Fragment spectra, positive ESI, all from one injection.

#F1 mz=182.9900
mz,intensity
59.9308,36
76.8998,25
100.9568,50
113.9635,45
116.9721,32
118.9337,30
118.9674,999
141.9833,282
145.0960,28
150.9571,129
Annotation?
Reads as inorganic or metal-containing ion. Confidence 0.80. Elutes at 454 s.

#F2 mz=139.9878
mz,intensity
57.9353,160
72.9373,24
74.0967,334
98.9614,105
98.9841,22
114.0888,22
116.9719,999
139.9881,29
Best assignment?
Reads as inorganic or metal-containing ion. Confidence 0.80. Elutes at 482 s.

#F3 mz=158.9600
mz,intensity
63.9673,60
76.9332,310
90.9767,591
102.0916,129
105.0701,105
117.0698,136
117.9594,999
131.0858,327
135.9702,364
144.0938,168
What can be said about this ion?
Reads as inorganic or metal-containing ion. Confidence 0.80. Elutes at 482 s.

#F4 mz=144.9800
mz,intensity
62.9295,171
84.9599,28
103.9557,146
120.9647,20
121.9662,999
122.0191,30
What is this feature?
Reads as inorganic or metal-containing ion. Confidence 0.80. Elutes at 442 s.

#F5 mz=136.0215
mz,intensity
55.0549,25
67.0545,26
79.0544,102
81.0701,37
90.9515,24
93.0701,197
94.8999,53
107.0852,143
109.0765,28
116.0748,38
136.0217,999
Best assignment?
Reads as inorganic or metal-containing ion. A better scan would help confirm this. Confidence 0.78. Elutes at 472 s.

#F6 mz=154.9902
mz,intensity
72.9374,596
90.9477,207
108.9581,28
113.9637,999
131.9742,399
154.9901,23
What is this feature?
Reads as inorganic or metal-containing ion. Confidence 0.80. Elutes at 439 s.

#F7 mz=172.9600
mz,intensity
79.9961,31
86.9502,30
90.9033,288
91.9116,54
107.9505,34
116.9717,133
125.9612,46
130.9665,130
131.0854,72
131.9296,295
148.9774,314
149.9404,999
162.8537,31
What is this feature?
Reads as inorganic or metal-containing ion. Confidence 0.80. Elutes at 471 s.

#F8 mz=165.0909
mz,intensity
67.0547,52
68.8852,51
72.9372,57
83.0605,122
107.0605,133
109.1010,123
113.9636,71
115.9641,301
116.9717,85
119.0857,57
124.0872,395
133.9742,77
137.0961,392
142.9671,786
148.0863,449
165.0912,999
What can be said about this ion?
The ion is C10H13O2+. Elutes at 442 s.

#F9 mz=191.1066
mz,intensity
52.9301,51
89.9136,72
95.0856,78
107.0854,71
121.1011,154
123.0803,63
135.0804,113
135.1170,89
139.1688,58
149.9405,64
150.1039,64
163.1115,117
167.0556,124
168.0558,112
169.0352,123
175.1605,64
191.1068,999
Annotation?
Tentative composition C12H15O2+. Confidence 0.81. Elutes at 454 s.
Possible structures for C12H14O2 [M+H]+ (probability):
  0.13 2-(furan-3-yl)-4,4-dimethylcyclohex-2-en-1-one, CC1(C)C=C(c2ccoc2)C(=O)CC1
  0.87 something else
Peak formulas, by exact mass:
  95.0856: C7H11+
  107.0854: C8H11+
  121.1011: C9H13+
  123.0803: C8H11O+
  135.0804: C9H11O+
  135.1170: C10H15+
  150.1039: C10H14O+•
  163.1115: C11H15O+
  191.1068: C12H15O2+ precursor

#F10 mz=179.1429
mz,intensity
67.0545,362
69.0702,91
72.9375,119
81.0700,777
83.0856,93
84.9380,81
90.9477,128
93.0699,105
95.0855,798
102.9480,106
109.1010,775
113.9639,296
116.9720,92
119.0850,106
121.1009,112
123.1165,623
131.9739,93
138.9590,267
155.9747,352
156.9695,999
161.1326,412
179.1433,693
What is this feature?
C12H19O+; most likely C12H18O as [M+H]+. No structure assigned. Confidence 0.78. Elutes at 475 s.
Possible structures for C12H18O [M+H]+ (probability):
  0.21 Propofol, CC(C)c1cccc(C(C)C)c1O
  0.05 tetracyclo[6.2.1.12,5.01,6]dodecan-10-ol, OC1CC2CC3C4CCC(C4)C13C2
  0.74 something else
Peak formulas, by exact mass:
  67.0545: C5H7+
  69.0702: C5H9+
  81.0700: C6H9+
  83.0856: C6H11+
  93.0699: C7H9+
  95.0855: C7H11+
  109.1010: C8H13+
  119.0850: C9H11+
  121.1009: C9H13+
  123.1165: C9H15+
  161.1326: C12H17+
  179.1433: C12H19O+ precursor

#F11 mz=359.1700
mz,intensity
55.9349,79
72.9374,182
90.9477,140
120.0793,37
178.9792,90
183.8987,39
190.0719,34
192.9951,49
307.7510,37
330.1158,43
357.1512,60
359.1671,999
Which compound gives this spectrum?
Reads as iron adduct ion (FeC17H35O2S+). A better scan would help confirm this. Confidence 0.75. Elutes at 470 s.

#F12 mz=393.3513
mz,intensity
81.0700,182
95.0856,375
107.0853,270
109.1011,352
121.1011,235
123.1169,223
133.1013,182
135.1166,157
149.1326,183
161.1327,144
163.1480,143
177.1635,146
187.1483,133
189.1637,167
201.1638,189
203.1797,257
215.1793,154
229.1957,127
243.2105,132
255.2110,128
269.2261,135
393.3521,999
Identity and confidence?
Tentative composition C29H45+. Confidence 0.86. Elutes at 474 s.
Peak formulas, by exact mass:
  81.0700: C6H9+
  95.0856: C7H11+
  107.0853: C8H11+
  109.1011: C8H13+
  121.1011: C9H13+
  123.1169: C9H15+
  133.1013: C10H13+
  135.1166: C10H15+
  149.1326: C11H17+
  161.1327: C12H17+
  163.1480: C12H19+
  177.1635: C13H21+
  187.1483: C14H19+
  189.1637: C14H21+
  201.1638: C15H21+
  203.1797: C15H23+
  215.1793: C16H23+
  229.1957: C17H25+
  243.2105: C18H27+
  255.2110: C19H27+
  269.2261: C20H29+
  393.3521: C29H45+ precursor

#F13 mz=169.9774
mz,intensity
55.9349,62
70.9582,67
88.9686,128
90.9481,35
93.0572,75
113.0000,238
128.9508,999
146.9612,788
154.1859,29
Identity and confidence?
Reads as inorganic or metal-containing ion. Confidence 0.80. Elutes at 458 s.

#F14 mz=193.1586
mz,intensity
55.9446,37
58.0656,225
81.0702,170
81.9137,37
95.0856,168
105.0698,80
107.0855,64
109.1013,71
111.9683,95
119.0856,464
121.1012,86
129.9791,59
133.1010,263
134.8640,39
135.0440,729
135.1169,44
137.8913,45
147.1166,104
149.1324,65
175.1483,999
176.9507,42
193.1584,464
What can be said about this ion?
C13H21O+; most likely C13H20O as [M+H]+. No structure assigned. Confidence 0.78. Elutes at 477 s.
Peak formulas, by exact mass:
  81.0702: C6H9+
  95.0856: C7H11+
  105.0698: C8H9+
  107.0855: C8H11+
  109.1013: C8H13+
  119.0856: C9H11+
  121.1012: C9H13+
  133.1010: C10H13+
  135.1169: C10H15+
  147.1166: C11H15+
  149.1324: C11H17+
  175.1483: C13H19+
  193.1584: C13H21O+ precursor

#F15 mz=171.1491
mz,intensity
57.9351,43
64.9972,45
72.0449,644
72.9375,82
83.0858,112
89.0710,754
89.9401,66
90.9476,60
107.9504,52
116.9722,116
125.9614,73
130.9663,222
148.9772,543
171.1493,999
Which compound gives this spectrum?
[M+H]+ of C9H18N2O; a weak lead is 3-Cyclohexyl-1,1-dimethylurea, CN(C)C(=O)NC1CCCCC1 or something close to it. Confidence 0.64. Elutes at 446 s.
Possible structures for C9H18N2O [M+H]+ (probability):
  0.47 3-Cyclohexyl-1,1-dimethylurea, CN(C)C(=O)NC1CCCCC1
  0.53 something else
Peak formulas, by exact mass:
  72.0449: C3H6NO+
  83.0858: C6H11+
  89.0710: C3H9N2O+
  171.1493: C9H19N2O+ precursor

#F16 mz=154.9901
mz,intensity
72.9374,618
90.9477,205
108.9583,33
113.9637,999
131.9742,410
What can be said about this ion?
Reads as inorganic or metal-containing ion. Confidence 0.80. Elutes at 470 s.

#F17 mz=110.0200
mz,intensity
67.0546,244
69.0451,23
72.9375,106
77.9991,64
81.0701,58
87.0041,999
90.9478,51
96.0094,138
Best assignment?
No formula scored well. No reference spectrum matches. Elutes at 452 s.

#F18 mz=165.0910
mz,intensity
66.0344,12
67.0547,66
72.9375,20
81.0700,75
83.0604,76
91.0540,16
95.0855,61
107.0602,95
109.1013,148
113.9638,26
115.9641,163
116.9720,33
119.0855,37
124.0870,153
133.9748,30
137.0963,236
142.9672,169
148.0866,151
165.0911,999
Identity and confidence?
[M+H]+ of C10H12O2; best candidate, uncertain: Duroquinone, CC1=C(C)C(=O)C(C)=C(C)C1=O. Elutes at 478 s.

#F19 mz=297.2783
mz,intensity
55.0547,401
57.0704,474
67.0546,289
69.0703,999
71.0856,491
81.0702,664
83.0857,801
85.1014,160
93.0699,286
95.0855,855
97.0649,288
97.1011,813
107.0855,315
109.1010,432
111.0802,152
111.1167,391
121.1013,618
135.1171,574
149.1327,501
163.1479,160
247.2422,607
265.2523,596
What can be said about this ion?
A weak lead: FA 18:1 methyl ester, C19H36O2, [M+H]+. Confidence 0.65. Elutes at 477 s.
Peak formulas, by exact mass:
  55.0547: C4H7+
  57.0704: C4H9+
  67.0546: C5H7+
  69.0703: C5H9+
  71.0856: C5H11+
  81.0702: C6H9+
  83.0857: C6H11+
  85.1014: C6H13+
  93.0699: C7H9+
  95.0855: C7H11+
  97.0649: C6H9O+
  97.1011: C7H13+
  107.0855: C8H11+
  109.1010: C8H13+
  111.0802: C7H11O+
  111.1167: C8H15+
  121.1013: C9H13+
  135.1171: C10H15+
  149.1327: C11H17+
  163.1479: C12H19+
  247.2422: C18H31+
  265.2523: C18H33O+

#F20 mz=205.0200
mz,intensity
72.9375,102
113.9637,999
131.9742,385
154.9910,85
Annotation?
Reads as inorganic or metal-containing ion. Confidence 0.80. Elutes at 468 s.

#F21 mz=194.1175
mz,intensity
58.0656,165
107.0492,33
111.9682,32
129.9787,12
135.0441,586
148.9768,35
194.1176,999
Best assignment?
[M]+ of C11H16NO2; best candidate, uncertain: (4-carboxyphenyl)methyl-trimethylazanium, C[N+](C)(C)Cc1ccc(C(=O)O)cc1. Confidence 0.58. Elutes at 457 s.
Possible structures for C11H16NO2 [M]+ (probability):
  0.58 (4-carboxyphenyl)methyl-trimethylazanium, C[N+](C)(C)Cc1ccc(C(=O)O)cc1
  0.06 (3-carboxyphenyl)methyl-trimethylazanium, C[N+](C)(C)Cc1cccc(C(=O)O)c1
  0.36 something else
Peak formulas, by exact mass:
  58.0656: C3H8N+
  107.0492: C7H7O+
  135.0441: C8H7O2+
  194.1176: C11H16NO2+ precursor

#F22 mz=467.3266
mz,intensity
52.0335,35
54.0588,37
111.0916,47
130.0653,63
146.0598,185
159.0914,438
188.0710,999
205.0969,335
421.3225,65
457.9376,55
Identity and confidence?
A weak lead: FA 18:2 amide of tryptophan, C29H42N2O3, [M+H]+. Confidence 0.69. Elutes at 459 s.
Peak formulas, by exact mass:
  111.0916: C6H11N2+
  130.0653: C9H8N+
  146.0598: C9H8NO+
  159.0914: C10H11N2+
  188.0710: C11H10NO2+
  205.0969: C11H13N2O2+
  421.3225: C28H41N2O+

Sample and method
Organism or sample type: Mus musculus
Mass spectrometer: Q Exactive
Material: feces
Treatment: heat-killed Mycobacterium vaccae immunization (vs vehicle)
Latitude and longitude as deposited: 40.10 N, 107.25 W
Strain: C57BL/6N
Social defeat: SHC
Method: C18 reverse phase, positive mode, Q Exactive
Setting: normal light:dark cycle
Time: day -1
Dataset: ONR Primary - Stool
Keywords: GNPS, stool, sleep, metabolomics
